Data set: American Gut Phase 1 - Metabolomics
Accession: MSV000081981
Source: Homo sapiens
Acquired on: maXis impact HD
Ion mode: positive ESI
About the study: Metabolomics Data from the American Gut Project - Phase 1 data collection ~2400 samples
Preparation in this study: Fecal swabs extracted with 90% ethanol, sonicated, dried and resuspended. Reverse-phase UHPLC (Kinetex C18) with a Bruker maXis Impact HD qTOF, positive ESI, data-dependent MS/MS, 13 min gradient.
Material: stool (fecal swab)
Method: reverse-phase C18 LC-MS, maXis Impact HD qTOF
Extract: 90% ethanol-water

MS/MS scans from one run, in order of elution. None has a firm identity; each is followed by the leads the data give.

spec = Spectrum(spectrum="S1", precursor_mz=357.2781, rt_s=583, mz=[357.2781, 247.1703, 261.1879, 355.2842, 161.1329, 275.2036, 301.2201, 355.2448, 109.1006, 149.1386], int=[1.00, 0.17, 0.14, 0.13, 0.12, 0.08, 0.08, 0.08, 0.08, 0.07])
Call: Fragments with one fitting formula: 161.1329 C12H17+.

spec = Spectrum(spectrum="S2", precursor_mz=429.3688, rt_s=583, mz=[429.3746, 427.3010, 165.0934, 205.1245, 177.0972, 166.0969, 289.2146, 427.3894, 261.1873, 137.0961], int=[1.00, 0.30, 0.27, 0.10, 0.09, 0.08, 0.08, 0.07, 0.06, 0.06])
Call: Unassigned.

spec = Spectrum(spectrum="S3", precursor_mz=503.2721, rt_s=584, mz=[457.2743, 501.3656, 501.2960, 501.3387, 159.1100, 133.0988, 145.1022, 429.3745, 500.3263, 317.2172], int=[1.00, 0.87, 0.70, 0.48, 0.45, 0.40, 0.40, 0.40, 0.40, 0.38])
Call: Fragments with one fitting formula: 145.1022 C11H13+.

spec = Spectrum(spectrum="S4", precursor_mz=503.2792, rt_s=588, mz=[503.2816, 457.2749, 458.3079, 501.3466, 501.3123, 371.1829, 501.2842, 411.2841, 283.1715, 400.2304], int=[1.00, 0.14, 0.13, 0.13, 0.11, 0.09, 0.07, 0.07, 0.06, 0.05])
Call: Mass differences fit CH2O2 to 457.2749.

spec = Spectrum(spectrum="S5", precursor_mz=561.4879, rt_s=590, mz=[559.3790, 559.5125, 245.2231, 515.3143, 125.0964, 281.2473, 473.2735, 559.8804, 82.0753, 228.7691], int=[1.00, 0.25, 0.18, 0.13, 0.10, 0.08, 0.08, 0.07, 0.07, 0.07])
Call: Ion formula probably C36H65O4+.

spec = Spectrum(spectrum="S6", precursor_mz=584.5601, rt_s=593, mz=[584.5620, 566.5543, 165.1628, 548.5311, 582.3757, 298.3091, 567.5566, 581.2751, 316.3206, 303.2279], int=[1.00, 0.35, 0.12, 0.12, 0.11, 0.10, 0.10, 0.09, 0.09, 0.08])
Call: Ion formula probably C36H74NO4+.

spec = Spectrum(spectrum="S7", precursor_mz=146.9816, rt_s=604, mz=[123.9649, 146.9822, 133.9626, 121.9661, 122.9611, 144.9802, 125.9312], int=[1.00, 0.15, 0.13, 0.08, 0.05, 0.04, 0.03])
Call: Likely inorganic or metal-containing ion. (p = 0.80)

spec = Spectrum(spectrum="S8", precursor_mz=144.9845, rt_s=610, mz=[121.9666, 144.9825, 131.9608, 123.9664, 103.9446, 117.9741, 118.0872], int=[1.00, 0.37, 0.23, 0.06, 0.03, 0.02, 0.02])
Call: Likely inorganic or metal-containing ion. This scan alone may not settle the call. (p = 0.77)

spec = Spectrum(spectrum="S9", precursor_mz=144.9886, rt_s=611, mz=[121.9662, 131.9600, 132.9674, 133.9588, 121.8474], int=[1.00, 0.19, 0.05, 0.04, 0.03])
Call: Likely inorganic or metal-containing ion. (p = 0.80)

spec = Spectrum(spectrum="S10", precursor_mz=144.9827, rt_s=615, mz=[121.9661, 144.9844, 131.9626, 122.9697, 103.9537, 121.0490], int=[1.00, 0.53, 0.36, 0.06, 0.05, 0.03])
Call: Likely inorganic or metal-containing ion. (p = 0.80)

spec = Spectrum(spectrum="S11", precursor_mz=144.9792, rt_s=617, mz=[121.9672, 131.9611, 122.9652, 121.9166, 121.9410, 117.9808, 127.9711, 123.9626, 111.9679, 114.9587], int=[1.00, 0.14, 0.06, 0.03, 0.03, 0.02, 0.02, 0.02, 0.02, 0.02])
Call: Likely inorganic or metal-containing ion. (p = 0.80)

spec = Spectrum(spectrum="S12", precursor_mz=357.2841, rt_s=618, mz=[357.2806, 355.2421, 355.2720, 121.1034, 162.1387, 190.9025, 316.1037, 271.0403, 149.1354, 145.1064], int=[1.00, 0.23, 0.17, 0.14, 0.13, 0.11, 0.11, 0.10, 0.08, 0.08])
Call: No confident match or formula.

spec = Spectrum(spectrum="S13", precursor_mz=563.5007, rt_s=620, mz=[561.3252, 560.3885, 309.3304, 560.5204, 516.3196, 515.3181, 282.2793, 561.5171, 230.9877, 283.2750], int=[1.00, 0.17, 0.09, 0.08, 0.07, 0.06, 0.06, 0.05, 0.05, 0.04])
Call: Ion formula probably C36H67O4+. This scan alone may not settle the call. Much of the strong signal is not assigned to this ion.

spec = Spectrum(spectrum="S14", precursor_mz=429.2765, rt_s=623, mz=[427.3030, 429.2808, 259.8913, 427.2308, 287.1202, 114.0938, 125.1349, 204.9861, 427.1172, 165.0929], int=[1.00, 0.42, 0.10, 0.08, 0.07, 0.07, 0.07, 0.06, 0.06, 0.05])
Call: Fragments with one fitting formula: 165.0929 C10H13O2+.

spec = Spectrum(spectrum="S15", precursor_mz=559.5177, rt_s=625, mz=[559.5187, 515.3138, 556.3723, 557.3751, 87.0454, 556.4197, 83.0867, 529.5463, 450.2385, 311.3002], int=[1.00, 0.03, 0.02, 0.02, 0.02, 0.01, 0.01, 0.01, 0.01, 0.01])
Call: Ion formula probably C34H68N2NaO2+. This ion alone may not settle the call.

spec = Spectrum(spectrum="S16", precursor_mz=537.5350, rt_s=626, mz=[282.2798, 537.5342, 283.2834, 299.3051, 281.2995, 300.3088, 479.3229, 255.2568, 311.2971, 534.5603], int=[1.00, 0.46, 0.16, 0.13, 0.12, 0.05, 0.02, 0.01, 0.01, 0.01], ion=["C18H36NO+", "C34H69N2O2+ (precursor)", "", "", "", "", "", "", "", ""])
Call: [M+H]+ of C34H68N2O2; a weak lead is N-[2-(hexadecanoylamino)ethyl]hexadecanamide, CCCCCCCCCCCCCCCC(=O)NCCNC(=O)CCCCCCCCCCCCCCC or something close to it. Likely class: Fatty Acyls. This scan alone may not settle the call. (p = 0.63).
Ranked candidates for C34H68N2O2 [M+H]+: N-[2-(hexadecanoylamino)ethyl]hexadecanamide, CCCCCCCCCCCCCCCC(=O)NCCNC(=O)CCCCCCCCCCCCCCC (63%); other (37%)

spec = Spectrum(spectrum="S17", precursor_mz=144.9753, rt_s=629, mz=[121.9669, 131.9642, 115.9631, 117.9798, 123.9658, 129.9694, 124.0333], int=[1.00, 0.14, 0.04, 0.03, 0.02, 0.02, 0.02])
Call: Likely inorganic or metal-containing ion. (p = 0.80)
